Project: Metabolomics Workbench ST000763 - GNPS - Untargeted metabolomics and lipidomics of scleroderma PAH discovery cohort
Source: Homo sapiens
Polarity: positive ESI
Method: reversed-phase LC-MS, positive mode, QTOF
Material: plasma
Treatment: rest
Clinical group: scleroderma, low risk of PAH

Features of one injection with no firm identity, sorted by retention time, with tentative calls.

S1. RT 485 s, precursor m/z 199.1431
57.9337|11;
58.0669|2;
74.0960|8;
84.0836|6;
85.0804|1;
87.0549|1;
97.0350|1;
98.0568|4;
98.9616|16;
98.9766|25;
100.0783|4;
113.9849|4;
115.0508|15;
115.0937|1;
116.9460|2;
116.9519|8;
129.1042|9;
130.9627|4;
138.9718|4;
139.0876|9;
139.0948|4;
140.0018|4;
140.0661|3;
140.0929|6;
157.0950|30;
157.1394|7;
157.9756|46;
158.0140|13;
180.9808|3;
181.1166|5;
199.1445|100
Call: Small ions: 139.0876 C7H11N2O+, 74.0960 C4H12N+.

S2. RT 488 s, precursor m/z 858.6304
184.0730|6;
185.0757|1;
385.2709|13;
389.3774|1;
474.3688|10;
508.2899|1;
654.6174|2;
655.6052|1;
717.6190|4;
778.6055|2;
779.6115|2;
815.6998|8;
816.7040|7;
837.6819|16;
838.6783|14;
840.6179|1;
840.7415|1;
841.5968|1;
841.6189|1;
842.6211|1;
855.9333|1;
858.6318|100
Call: The ion is C51H89NO7P+. This scan alone may not settle the call.

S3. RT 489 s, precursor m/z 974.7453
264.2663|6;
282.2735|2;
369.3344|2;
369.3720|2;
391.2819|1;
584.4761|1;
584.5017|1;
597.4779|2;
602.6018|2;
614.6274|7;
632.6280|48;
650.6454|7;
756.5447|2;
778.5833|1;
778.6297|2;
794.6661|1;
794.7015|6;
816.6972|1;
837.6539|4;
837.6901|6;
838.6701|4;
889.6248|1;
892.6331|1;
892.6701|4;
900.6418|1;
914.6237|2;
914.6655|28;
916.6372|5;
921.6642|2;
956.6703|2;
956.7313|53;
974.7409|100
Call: Losses from the precursor: C12H20O10 to 650.6454. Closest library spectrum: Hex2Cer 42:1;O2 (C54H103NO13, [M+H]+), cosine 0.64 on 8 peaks; too weak to name it.

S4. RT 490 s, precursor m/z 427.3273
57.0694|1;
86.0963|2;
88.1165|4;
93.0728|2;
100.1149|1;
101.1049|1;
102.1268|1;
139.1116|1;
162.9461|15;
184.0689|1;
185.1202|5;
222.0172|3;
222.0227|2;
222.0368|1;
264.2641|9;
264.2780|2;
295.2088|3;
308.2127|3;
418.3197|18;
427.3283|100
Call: Small ions: 86.0963 C5H12N+, 57.0694 C4H9+.

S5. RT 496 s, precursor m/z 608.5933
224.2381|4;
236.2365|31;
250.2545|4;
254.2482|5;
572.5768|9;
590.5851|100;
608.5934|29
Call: Tentatively the lipid Cer 39:1;O2 (C39H77NO3, [M+H]+). (p = 0.62).
Fragment ions: 224.2381 = C15H30N+; 236.2365 = C16H30N+; 254.2482 = C16H32NO+; 572.5768 = C39H74NO+ (2 H2O lost); 590.5851 = C39H76NO2+ (H2O lost); 608.5934 = precursor

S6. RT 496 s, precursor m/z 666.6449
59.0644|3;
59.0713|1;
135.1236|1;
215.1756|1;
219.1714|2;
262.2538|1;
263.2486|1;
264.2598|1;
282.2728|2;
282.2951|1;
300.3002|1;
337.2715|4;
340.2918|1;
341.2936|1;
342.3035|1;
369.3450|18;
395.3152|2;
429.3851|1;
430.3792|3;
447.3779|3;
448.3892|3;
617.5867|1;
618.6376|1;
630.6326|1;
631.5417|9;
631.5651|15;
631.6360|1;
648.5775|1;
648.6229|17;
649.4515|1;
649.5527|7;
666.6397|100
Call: Reads as inorganic or metal-containing ion. This scan alone may not settle the call. (p = 0.78)

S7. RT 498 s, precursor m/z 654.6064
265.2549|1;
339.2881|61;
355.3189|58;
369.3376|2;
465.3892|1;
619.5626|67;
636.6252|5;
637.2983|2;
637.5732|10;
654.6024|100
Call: Tentative composition C40H80NO5+.
Fragment ions: 339.2881 = C21H39O3+; 355.3189 = C22H43O3+; 619.5626 = C40H75O4+ (H2O + NH3 lost); 637.5732 = C40H77O5+ (NH3 lost); 654.6024 = precursor

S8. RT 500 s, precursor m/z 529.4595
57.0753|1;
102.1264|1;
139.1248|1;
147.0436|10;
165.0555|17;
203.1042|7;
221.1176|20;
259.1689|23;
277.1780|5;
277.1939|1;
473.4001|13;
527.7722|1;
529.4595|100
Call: [M+H]+ of C35H60O3; a weak lead is CCCCCCCCCCCCCCCCCCOC(=O)C=Cc1cc(C(C)(C)C)c(O)c(C(C)(C)C)c1 or something close to it. (p = 0.67).
Fragment ions: 147.0436 = C9H7O2+; 165.0555 = C9H9O3+; 221.1176 = C13H17O3+; 259.1689 = C17H23O2+; 473.4001 = C31H53O3+ (C4H8 lost); 529.4595 = precursor
Chance of each structure for C35H60O3 [M+H]+: CCCCCCCCCCCCCCCCCCOC(=O)C=Cc1cc(C(C)(C)C)c(O)c(C(C)(C)C)c1 0.67; something else 0.33
